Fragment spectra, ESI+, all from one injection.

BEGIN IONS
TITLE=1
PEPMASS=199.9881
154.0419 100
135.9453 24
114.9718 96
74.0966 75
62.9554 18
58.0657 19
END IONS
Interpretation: Reads as metal adduct ion. Confidence 0.59. tR 3.7 min. CE 30.

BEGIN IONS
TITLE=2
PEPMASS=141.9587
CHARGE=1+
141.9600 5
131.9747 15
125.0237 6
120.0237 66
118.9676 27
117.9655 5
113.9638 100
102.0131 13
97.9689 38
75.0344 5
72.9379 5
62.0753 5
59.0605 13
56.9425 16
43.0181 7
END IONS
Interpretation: Reads as inorganic or metal-containing ion. Confidence 0.80. tR 3.6 min. CE 30.

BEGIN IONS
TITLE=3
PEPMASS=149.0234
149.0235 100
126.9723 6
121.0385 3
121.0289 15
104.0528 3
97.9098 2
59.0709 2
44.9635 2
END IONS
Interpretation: Tentative composition C8H5O3+. tR 3.7 min. CE 30.

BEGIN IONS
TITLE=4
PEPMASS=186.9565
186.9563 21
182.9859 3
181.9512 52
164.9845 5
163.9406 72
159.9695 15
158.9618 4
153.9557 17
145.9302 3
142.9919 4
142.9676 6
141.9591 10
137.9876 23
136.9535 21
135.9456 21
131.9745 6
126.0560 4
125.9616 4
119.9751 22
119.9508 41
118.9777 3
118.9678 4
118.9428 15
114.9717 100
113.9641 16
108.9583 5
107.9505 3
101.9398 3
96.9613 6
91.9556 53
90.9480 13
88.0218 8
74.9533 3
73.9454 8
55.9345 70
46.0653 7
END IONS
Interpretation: Reads as inorganic or metal-containing ion. Confidence 0.80. tR 3.6 min. CE 30.

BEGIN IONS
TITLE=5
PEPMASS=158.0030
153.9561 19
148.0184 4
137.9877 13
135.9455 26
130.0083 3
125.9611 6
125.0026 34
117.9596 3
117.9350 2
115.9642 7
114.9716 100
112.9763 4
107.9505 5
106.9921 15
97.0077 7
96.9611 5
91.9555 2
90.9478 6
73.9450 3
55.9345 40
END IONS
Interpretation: Reads as inorganic or metal-containing ion. Confidence 0.80. tR 3.6 min. CE 30.

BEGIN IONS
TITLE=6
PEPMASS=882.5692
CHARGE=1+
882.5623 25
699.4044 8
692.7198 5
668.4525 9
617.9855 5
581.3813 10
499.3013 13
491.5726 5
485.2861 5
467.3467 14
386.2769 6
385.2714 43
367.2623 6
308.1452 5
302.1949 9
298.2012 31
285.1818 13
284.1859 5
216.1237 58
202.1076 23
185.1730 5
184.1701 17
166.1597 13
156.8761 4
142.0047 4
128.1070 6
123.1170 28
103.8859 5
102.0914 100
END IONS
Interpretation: Fragments with one fitting formula: 128.1070 C7H14NO+, 123.1170 C9H15+, 102.0914 C5H12NO+. No confident formula. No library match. tR 3.7 min. CE 30.

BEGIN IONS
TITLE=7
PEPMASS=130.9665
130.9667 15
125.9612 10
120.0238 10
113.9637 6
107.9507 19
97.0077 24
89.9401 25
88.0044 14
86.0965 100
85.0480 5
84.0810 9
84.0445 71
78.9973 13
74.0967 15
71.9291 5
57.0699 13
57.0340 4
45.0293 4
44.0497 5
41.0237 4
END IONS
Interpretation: No confident formula. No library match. tR 3.6 min. CE 30.

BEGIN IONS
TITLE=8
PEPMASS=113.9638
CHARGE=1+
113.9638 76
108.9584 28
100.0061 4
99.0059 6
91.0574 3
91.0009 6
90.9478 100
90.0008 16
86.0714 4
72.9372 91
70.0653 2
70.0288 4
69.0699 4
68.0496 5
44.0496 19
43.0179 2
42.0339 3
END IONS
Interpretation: Likely iron adduct ion: FeC2H4NO+. Confidence 0.97. tR 3.6 min. CE 30.

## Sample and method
Mass spectrometer: Thermo Orbitrap Exploris 120
Study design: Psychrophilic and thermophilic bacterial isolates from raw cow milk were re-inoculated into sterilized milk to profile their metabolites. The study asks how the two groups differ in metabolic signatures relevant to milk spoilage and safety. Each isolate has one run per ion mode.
This injection: strain: isolate CR2; group: thermophile; method: positive ion mode; treatment: thermophilic isolate inoculated, 55 C for 48 hours; material: sterilized milk culture
Dataset: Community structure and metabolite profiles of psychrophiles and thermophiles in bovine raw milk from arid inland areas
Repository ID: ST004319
